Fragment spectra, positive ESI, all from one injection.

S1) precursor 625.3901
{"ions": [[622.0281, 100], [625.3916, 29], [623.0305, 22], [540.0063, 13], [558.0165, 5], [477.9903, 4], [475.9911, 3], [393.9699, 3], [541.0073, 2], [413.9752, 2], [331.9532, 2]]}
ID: Ion formula C32H58NaO10+; adduct and structure open. This ion alone may not settle the call. Much of the strong signal is not assigned to this ion. It comes off at 395 s.

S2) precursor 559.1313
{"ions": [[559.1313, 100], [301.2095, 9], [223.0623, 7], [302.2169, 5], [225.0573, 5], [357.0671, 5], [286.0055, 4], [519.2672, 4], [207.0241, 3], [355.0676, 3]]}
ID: Reads as siloxane background ion. This scan alone may not settle the call. Confidence 0.93. It comes off at 494 s.

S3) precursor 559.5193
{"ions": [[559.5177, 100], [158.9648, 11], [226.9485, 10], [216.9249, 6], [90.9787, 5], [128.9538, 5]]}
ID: Reads as inorganic or metal-containing ion. Confidence 0.65. It comes off at 637 s.

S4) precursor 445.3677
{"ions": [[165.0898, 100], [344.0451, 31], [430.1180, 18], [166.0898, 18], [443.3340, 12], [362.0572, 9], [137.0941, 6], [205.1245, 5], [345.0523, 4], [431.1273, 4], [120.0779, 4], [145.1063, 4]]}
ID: Likely formula C29H48O3 ([M+H]+, ion C29H49O3+). Likely class: Prenol lipids. This scan alone may not settle the call. Confidence 0.79. It comes off at 428 s.
Annotated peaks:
  m/z 165.0898 C10H13O2+
Chance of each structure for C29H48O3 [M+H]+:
  Cc1c(C)c2c(c(C)c1O)CCC(C)(CCCC(C)CCCC(C)CCCC(C)C=O)O2 (in silico) (0.07)
  Cc1c(C)c2c(c(C)c1O)CC(=O)C(C)(CCCC(C)CCCC(C)CCCC(C)C)O2 (0.04)
  Cc1c(C)c2c(c(C)c1O)CCC(C)(CCCC(C)CCCC(C)CCCC1(C)CO1)O2 (in silico) (0.03)
  other (0.86)

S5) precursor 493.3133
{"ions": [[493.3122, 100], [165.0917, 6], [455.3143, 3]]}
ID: Ion formula C26H46NaO7+; adduct and structure open. This ion alone may not settle the call. It comes off at 397 s.

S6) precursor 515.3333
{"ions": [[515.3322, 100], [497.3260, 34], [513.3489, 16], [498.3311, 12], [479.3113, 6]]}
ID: Tentative composition C29H48NaO6+. This scan alone may not settle the call. It comes off at 388 s.

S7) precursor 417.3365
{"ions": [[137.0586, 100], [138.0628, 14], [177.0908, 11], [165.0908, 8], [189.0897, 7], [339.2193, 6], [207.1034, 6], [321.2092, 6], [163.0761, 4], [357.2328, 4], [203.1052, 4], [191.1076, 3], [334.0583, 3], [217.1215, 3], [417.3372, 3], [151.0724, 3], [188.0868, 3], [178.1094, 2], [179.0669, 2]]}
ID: Ion formula C27H45O3+; adduct and structure open. This scan alone may not settle the call. Confidence 0.91. It comes off at 425 s.
Annotated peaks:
  m/z 137.0586 C8H9O2+
  m/z 165.0908 C10H13O2+
  m/z 177.0908 C11H13O2+
  m/z 189.0897 C12H13O2+
  m/z 203.1052 C13H15O2+
  m/z 417.3372 C27H45O3+ precursor

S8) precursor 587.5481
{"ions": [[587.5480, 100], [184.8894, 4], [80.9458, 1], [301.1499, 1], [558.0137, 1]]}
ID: Ion formula C36H72N2NaO2+; adduct and structure open. This ion alone may not settle the call. It comes off at 568 s.

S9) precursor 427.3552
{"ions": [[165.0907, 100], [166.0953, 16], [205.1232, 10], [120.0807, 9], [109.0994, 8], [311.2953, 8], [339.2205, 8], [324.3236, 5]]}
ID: Likely formula C29H46O2 ([M+H]+, ion C29H47O2+). This scan alone may not settle the call. Confidence 0.71. It comes off at 427 s.
Annotated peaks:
  m/z 165.0907 C10H13O2+

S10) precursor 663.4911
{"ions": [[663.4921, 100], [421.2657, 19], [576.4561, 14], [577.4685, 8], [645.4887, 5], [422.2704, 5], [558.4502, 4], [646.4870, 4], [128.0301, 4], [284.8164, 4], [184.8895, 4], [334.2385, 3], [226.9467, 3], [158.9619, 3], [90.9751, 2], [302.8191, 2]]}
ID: [M+Na]+ of C36H68N2O7; a weak lead is Topostin D (D640), CCCCCCCCCCCCCC(CC(=O)NCC(=O)NC(CO)C(=O)O)OC(=O)CCCCCCCCCCCC(C)C or something close to it. Confidence 0.52. It comes off at 590 s.
Annotated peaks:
  m/z 334.2385 C23H30N2+•
  m/z 421.2657 C21H38N2NaO5+
  m/z 558.4502 C35H60NO4+
  m/z 576.4561 C33H63NNaO5+
  m/z 646.4870 C36H67N2NaO6+•
  m/z 663.4921 C36H68N2NaO7+ precursor
Chance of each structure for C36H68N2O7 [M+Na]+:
  CC(C)CCCCCCCCCCCC(=O)OC(CCCCCCCCCCC(C)C)CC(=O)NCC(=O)NC(CO)C(=O)O (0.30)
  Topostin D (D640), CCCCCCCCCCCCCC(CC(=O)NCC(=O)NC(CO)C(=O)O)OC(=O)CCCCCCCCCCCC(C)C (0.11)
  NAGlySer 15:0/16:0, CCCCCCCCCCCCCCC(=O)OC(CCCCCCCC)CCCCCCC(=O)NCC(=O)NC(CO)C(=O)O (0.04)
  CC(C)CCCCCCCCCCCC(CC(=O)NCC(=O)NC(CO)C(=O)O)OC(=O)CCCCCCCCCCC(C)C (in silico) (0.03)
  other (0.52)

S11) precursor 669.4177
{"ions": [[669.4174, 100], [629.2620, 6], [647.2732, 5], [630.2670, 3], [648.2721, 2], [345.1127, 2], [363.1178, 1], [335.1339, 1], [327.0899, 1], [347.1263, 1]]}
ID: Ion formula C34H62NaO11+; adduct and structure open. This ion alone may not settle the call. It comes off at 395 s.

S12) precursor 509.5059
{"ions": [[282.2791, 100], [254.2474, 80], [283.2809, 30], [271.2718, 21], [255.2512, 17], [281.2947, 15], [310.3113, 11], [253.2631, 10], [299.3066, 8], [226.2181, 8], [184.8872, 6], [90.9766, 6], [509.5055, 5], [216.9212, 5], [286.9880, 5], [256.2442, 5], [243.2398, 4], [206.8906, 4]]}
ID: [M+H]+ of C32H64N2O2; a weak lead is N-[2-(tetradecanoylamino)ethyl]hexadecanamide, CCCCCCCCCCCCCCCC(=O)NCCNC(=O)CCCCCCCCCCCCC or something close to it. This scan alone may not settle the call. Confidence 0.57. It comes off at 629 s.
Annotated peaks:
  m/z 253.2631 C16H33N2+
  m/z 254.2474 C16H32NO+
  m/z 281.2947 C18H37N2+
  m/z 282.2791 C18H36NO+
  m/z 509.5055 C32H65N2O2+ precursor
Chance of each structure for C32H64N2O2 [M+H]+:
  N-[2-(tetradecanoylamino)ethyl]hexadecanamide, CCCCCCCCCCCCCCCC(=O)NCCNC(=O)CCCCCCCCCCCCC (0.57)
  other (0.43)

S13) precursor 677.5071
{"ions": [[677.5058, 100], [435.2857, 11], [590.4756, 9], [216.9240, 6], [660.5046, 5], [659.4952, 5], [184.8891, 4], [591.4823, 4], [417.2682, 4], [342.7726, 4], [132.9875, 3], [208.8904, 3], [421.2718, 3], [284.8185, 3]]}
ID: Ion formula C37H70N2NaO7+; adduct and structure open. This scan alone may not settle the call. It comes off at 605 s.

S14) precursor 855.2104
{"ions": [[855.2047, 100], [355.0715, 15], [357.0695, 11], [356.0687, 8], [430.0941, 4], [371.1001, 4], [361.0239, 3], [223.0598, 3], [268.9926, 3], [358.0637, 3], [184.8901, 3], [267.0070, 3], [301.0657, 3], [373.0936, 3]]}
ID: Reads as siloxane background ion. Confidence 0.95. It comes off at 610 s.

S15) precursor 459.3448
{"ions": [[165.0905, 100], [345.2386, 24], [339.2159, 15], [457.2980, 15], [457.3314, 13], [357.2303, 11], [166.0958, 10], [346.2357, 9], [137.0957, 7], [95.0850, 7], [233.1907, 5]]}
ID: Likely formula C29H46O4 ([M+H]+, ion C29H47O4+). This scan alone may not settle the call. Confidence 0.83. It comes off at 424 s.
Annotated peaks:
  m/z 95.0850 C7H11+
  m/z 137.0957 C9H13O+
  m/z 165.0905 C10H13O2+

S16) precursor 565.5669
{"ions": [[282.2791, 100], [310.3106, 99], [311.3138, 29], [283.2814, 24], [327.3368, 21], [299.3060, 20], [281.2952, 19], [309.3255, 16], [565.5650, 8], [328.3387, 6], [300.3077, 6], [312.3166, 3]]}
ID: [M+H]+ of C36H72N2O2; probably N-[2-(hexadecanoylamino)ethyl]octadecanamide, CCCCCCCCCCCCCCCCCC(=O)NCCNC(=O)CCCCCCCCCCCCCCC or a near isomer. Confidence 0.73. It comes off at 572 s.
Annotated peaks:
  m/z 281.2952 C18H37N2+
  m/z 282.2791 C18H36NO+
  m/z 299.3060 C18H39N2O+
  m/z 309.3255 C20H41N2+
  m/z 310.3106 C20H40NO+
  m/z 327.3368 C20H43N2O+
  m/z 565.5650 C36H73N2O2+ precursor
Chance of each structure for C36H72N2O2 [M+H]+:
  N-[2-(hexadecanoylamino)ethyl]octadecanamide, CCCCCCCCCCCCCCCCCC(=O)NCCNC(=O)CCCCCCCCCCCCCCC (0.73)
  other (0.27)

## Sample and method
Sample origin: Homo sapiens
Instrument: maXis
Preparation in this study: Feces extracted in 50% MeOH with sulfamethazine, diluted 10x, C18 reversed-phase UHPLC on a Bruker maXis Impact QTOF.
Extract: 50% methanol
Material: feces
Method: C18 RP-UHPLC, Bruker maXis Impact
Clinical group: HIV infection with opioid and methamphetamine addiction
Treatment: no buffer
Title: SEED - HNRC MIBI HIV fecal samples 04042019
Keywords: CMI, SEED, HIV, fecal, Human
Repository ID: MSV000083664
